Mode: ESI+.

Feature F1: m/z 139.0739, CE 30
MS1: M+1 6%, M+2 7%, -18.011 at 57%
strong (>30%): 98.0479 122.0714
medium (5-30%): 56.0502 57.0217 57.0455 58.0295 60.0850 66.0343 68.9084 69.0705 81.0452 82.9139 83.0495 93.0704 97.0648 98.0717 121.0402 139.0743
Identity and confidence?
Low-mass fragments fit 122.0714 C6H8N3+, 98.0717 C4H8N3+, 97.0648 C6H9O+, 93.0704 C7H9+, 83.0495 C5H7O+, 81.0452 C4H5N2+, 69.0705 C5H9+, 66.0343 C4H4N+. No formula scored well. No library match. RT = 23.2 min

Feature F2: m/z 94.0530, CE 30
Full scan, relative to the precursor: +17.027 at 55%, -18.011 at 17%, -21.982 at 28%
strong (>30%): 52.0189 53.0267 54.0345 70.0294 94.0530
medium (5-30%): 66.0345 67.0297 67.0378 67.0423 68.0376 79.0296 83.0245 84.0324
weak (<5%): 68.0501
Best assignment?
Neutral losses: HCN to 67.0423. Low-mass fragments fit 79.0296 C4H3N2+, 67.0297 C3H3N2+, 66.0345 C4H4N+. No formula scored well. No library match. RT = 23.1 min

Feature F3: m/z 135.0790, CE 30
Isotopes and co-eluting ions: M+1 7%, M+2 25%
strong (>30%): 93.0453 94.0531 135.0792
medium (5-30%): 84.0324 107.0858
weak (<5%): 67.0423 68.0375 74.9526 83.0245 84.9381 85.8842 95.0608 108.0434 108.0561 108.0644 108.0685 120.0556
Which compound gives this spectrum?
Low-mass fragments fit 107.0858 C8H11+, 93.0453 C5H5N2+. No formula scored well. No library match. RT = 23.2 min

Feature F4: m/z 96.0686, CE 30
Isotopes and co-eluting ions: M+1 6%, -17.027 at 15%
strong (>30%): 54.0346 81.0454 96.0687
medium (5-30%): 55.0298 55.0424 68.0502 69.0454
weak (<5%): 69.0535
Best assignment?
Low-mass fragments fit 81.0454 C4H5N2+, 69.0454 C3H5N2+. No formula scored well. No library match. RT = 23.1 min

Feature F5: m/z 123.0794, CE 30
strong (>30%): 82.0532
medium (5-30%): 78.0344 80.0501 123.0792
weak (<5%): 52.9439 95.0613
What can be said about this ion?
Low-mass fragments fit 80.0501 C5H6N+, 78.0344 C5H4N+. No formula scored well. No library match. RT = 23.2 min

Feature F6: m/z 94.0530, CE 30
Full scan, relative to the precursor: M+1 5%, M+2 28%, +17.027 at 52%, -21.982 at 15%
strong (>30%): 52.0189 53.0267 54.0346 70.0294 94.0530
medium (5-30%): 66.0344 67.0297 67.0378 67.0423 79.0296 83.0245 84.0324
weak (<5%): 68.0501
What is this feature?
Neutral losses: HCN to 67.0423. Low-mass fragments fit 79.0296 C4H3N2+, 67.0297 C3H3N2+, 66.0344 C4H4N+. No formula scored well. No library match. RT = 23.2 min

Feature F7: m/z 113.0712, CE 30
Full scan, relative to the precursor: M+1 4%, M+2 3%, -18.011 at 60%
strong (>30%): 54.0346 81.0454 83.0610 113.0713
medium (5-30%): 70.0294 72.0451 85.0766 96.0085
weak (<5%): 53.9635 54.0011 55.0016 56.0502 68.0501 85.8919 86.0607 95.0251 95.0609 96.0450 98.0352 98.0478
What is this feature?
Ion C5H9N2O+, likely [M+H]+ of C5H8N2O; structure open. (p = 0.89). RT = 23.1 min.
Peak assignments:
  54.0346 C3H4N+
  68.0501 C4H6N+
  70.0294 C3H4NO+
  72.0451 C3H6NO+
  81.0454 C4H5N2+
  83.0610 C4H7N2+
  85.0766 C4H9N2+
  113.0713 C5H9N2O+ precursor
Candidates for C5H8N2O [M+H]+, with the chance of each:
  0.07 4-(methoxymethyl)-1H-pyrazole, COCc1cn[nH]c1
  0.05 2-methoxy-1,2-dihydropyrazine, COC1C=NC=CN1
  0.88 none of these

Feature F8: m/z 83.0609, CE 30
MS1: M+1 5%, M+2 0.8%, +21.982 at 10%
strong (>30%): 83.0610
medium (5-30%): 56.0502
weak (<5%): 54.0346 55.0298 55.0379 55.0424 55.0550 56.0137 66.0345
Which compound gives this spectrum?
Best ion formula, uncertain: C4H7N2+. (p = 0.80). RT = 23.2 min.
Peak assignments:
  54.0346 C3H4N+
  55.0298 C2H3N2+
  56.0502 C3H6N+
  66.0345 C4H4N+
  83.0610 C4H7N2+ precursor
Candidates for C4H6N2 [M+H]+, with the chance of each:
  0.31 Fomepizole, Cc1cn[nH]c1
  0.07 propanimidoyl cyanide, CCC(=N)C#N
  0.06 4-methylimidazole, Cc1cnc[nH]1
  0.05 2-Methylimidazole, Cc1ncc[nH]1
  0.51 none of these

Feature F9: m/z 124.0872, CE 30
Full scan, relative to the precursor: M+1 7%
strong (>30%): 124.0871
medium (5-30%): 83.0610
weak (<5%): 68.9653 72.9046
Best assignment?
Best ion formula, uncertain: C6H10N3+. (p = 0.64). RT = 23.2 min.
Peak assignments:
  83.0610 C4H7N2+
  124.0871 C6H10N3+ precursor

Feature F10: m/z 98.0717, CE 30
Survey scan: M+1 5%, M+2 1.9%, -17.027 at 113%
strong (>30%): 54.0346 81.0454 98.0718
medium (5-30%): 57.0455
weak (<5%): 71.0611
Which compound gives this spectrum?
Ion C4H8N3+, likely [M+H]+ of C4H7N3; structure open. (p = 0.84). RT = 23.1 min.
Peak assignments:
  54.0346 C3H4N+
  57.0455 C2H5N2+
  81.0454 C4H5N2+
  98.0718 C4H8N3+ precursor

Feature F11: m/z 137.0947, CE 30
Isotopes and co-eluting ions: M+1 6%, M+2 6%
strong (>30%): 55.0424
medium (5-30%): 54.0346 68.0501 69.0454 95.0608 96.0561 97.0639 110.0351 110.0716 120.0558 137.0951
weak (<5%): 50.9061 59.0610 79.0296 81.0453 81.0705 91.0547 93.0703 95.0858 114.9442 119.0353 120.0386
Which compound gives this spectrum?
Low-mass fragments fit 110.0716 C5H8N3+, 96.0561 C4H6N3+, 95.0608 C5H7N2+, 68.0501 C4H6N+. No formula scored well. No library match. RT = 23.2 min

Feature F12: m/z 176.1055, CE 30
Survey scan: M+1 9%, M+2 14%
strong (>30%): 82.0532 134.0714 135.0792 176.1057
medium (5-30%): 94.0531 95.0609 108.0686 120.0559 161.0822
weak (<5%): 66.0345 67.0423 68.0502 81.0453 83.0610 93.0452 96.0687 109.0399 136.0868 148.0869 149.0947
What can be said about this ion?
Low-mass fragments fit 134.0714 C7H8N3+, 120.0559 C6H6N3+. No formula scored well. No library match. RT = 23.2 min

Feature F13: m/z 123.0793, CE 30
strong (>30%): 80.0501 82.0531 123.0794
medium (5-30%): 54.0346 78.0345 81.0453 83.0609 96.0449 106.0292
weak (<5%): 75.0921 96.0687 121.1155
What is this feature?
Low-mass fragments fit 83.0609 C4H7N2+, 81.0453 C4H5N2+, 80.0501 C5H6N+, 78.0345 C5H4N+. No formula scored well. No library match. RT = 23.1 min

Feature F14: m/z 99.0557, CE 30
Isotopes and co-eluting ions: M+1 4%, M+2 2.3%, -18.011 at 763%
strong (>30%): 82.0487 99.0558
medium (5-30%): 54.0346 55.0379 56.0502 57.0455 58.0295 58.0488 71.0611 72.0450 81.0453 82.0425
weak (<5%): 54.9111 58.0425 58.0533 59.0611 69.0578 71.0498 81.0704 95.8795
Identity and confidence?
Neutral losses: HCN to 72.0450, CO to 71.0611, C2H2O to 57.0455, CH3NO to 54.0346. Low-mass fragments fit 81.0453 C4H5N2+, 72.0450 C3H6NO+. No formula scored well. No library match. RT = 23.2 min

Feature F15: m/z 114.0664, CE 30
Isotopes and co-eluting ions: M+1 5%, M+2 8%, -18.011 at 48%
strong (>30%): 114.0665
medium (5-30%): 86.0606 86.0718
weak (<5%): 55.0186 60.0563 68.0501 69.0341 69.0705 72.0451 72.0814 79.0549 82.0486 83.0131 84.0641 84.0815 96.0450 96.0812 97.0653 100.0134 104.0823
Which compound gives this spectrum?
Best ion formula, uncertain: C4H8N3O+. A better scan would help confirm this. RT = 23.1 min

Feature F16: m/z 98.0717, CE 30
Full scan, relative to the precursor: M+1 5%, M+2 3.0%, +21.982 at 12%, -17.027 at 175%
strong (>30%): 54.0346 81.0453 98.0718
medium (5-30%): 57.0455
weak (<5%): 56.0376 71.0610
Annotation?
Ion C4H8N3+, likely [M+H]+ of C4H7N3; structure open. (p = 0.84). RT = 23.2 min.
Peak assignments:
  54.0346 C3H4N+
  57.0455 C2H5N2+
  81.0453 C4H5N2+
  98.0718 C4H8N3+ precursor

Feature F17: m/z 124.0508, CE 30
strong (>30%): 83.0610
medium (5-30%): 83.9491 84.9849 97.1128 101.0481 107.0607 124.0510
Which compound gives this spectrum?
No formula scored well. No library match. The spectrum may be mixed. RT = 23.1 min

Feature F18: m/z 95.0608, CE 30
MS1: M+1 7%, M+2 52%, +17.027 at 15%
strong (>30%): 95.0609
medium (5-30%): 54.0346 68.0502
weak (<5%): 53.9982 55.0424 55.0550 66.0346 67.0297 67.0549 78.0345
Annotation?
Neutral losses: NH3 to 78.0345, HCN to 68.0502. Low-mass fragments fit 78.0345 C5H4N+, 67.0549 C5H7+, 67.0297 C3H3N2+. No formula scored well. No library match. RT = 23.1 min

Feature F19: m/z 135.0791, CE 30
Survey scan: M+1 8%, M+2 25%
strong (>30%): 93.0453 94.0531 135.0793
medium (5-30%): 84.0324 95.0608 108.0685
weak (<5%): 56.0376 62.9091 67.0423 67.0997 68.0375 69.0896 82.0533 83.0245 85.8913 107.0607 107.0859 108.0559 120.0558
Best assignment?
Low-mass fragments fit 95.0608 C5H7N2+, 93.0453 C5H5N2+. No formula scored well. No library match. RT = 23.1 min

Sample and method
Sample origin: Mus musculus
Instrument: Thermo Q Exactive HF-X Orbitrap
This injection: method: HILIC positive mode; extract: acetonitrile/methanol/water 4/4/2; genotype: hepatic Pptc7 knockout; treatment: fasting 18 h; material: Liver
Study: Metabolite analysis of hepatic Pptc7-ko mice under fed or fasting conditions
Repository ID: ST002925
